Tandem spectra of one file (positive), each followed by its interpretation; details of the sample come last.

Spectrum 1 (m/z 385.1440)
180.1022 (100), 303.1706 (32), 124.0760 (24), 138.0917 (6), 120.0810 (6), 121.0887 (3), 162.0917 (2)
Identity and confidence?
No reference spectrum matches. Formula candidates: C17H25N2O6S+ 0.71. Top candidate: [M+H]+ of C17H24N2O6S. If C17H25N2O6S+: fragment formulas: 303.1706 C17H23N2O3+, 180.1022 C10H14NO2+, 138.0917 C8H12NO+, 124.0760 C7H10NO+, 120.0810 C8H10N+. RT 280 s.

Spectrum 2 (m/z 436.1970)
107.0493 (100, C7H7O+), 198.0221 (19), 97.0651 (15, C6H9O+), 167.0706 (15, C9H11O3+), 81.0700 (14, C6H9+), 216.0326 (14), 291.1964 (13, C18H27O3+), 79.0545 (13, C6H7+), 262.0386 (12), 86.0966 (12), 181.0501 (12, C9H9O4+), 93.0699 (11, C7H9+), 182.0536 (11), 86.0060 (10), 67.0545 (10, C5H7+), 105.0700 (9, C8H9+), 69.0701 (9, C5H9+), 418.1600 (8), 105.0338 (8, C7H5O+), 99.0440 (7, C5H7O2+), 189.1112 (7), 190.1472 (7), 109.0652 (7, C7H9O+), 147.1167 (7, C11H15+), 135.0442 (7, C8H7O2+), 72.0813 (6), 107.0854 (6, C8H11+), 123.0805 (6, C8H11O+), 121.1013 (6, C9H13+), 226.0165 (6), 95.0493 (6, C6H7O+), 95.0858 (6, C7H11+), 57.0339 (6, C3H5O+), 145.1025 (6), 119.0856 (6, C9H11+), 365.2341 (6)
Identity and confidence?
Ion formula probably C22H30NO8+. RT 285 s.

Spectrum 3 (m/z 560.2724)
267.0867 (100, C13H15O6+), 105.0337 (87, C7H5O+), 97.0286 (23, C5H5O2+), 123.0444 (14, C7H7O2+), 69.0337 (12, C4H5O+), 249.0762 (11, C13H13O5+), 145.0498 (11, C6H9O4+), 127.0390 (11, C6H7O3+), 85.0287 (10, C4H5O2+), 115.0391 (8, C5H7O3+), 247.1112 (6, C18H15O+), 116.0706 (6, C5H10NO2+), 107.0493 (4, C7H7O+), 109.0281 (4), 299.0919 (4), 398.8902 (4), 535.7540 (4), 475.5815 (4), 95.9781 (3), 71.0493 (3), 446.3816 (3), 104.0531 (3), 357.1680 (3), 95.8582 (3)
Annotation?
Ion formula probably C26H42NO12+. RT 275 s.

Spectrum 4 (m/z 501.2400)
272.1284 (100, C16H18NO3+), 107.0493 (20, C7H7O+), 366.1701 (19, C22H24NO4+), 501.2399 (14, C30H33N2O5+ (precursor)), 136.0759 (13, C8H10NO+), 254.1179 (6, C16H16NO2+), 154.0868 (5, C8H12NO2+), 260.1280 (5, C15H18NO3+), 212.1071 (4), 200.1073 (3), 257.1039 (2), 94.0652 (2), 120.0809 (2)
Annotation?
Ion formula probably C30H33N2O5+. RT 281 s.

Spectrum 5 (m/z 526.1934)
105.0337 (100, C7H5O+), 267.0865 (59, C13H15O6+), 97.0286 (26, C5H5O2+), 145.0498 (14, C6H9O4+), 69.0337 (13, C4H5O+), 85.0286 (11, C4H5O2+), 127.0393 (10, C6H7O3+), 123.0443 (9, C7H7O2+), 249.0760 (6, C13H13O5+), 87.0444 (4), 81.0338 (4), 53.0390 (4), 57.0339 (3), 231.0656 (3), 109.0285 (3), 150.0767 (3), 115.0393 (3), 99.0442 (3), 79.0543 (3), 133.0500 (2), 95.0493 (2)
Best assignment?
Tentatively O=C(OCC1OC(Oc2ccc(O)cc2)C(OC2OCC(O)(CO)C2O)C(O)C1O)c1ccccc1 or a related isomer (C24H28O12, [M+NH4]+). RT 285 s.
Candidates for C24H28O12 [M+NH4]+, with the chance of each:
  O=C(OCC1OC(Oc2ccc(O)cc2)C(OC2OCC(O)(CO)C2O)C(O)C1O)c1ccccc1 0.53
  O=C(OCC1(O)COC(OC2C(Oc3ccc(O)cc3)OC(CO)C(O)C2O)C1O)c1ccccc1 0.03
  other 0.44

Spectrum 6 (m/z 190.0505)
162.0552 (100, C9H8NO2+), 190.0501 (54, C10H8NO3+ (precursor)), 144.0447 (16, C9H6NO+), 116.0497 (11, C8H6N+)
Best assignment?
[M+H]+ of C10H7NO3, probably Kynurenic acid, O=C(O)c1cc(=O)c2ccccc2[nH]1. Likely class: Quinolines and derivatives. RT 282 s.
Candidates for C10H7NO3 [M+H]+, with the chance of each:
  Kynurenic acid, O=C(O)c1cc(=O)c2ccccc2[nH]1 0.79
  8-hydroxy-2-quinolinecarboxylic acid, O=C(O)c1ccc2cccc(O)c2n1 0.05
  other 0.16

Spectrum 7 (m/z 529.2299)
105.0337 (100, C7H5O+), 85.0285 (78, C4H5O2+), 71.0493 (51, C4H7O+), 267.0866 (40, C13H15O6+), 97.0286 (31, C5H5O2+), 129.0548 (23, C6H9O3+), 145.0498 (15, C6H9O4+), 147.0654 (13, C6H11O4+), 127.0392 (11, C6H7O3+), 69.0337 (10, C4H5O+), 123.0443 (10, C7H7O2+), 83.0493 (9, C5H7O+), 57.0338 (8, C3H5O+), 81.0701 (6, C6H9+), 75.0442 (5, C3H7O2+), 81.0336 (5, C5H5O+), 99.0442 (5, C5H7O2+), 111.0442 (4, C6H7O2+), 53.0389 (4, C4H5+), 263.1487 (4), 209.1176 (4), 99.0806 (3), 109.0285 (3), 55.0546 (3), 249.0751 (3), 231.0658 (3), 79.0543 (3), 73.0284 (2), 95.0491 (2)
Identity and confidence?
Ion formula probably C25H37O12+. RT 283 s.

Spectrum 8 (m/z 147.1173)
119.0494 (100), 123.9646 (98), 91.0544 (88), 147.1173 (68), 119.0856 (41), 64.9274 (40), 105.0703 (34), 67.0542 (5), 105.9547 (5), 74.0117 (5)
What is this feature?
Ion formula probably C11H15+. Possibly formed in the source. RT 282 s.

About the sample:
Sample origin: Mus musculus
MS platform: Q Exactive
Project: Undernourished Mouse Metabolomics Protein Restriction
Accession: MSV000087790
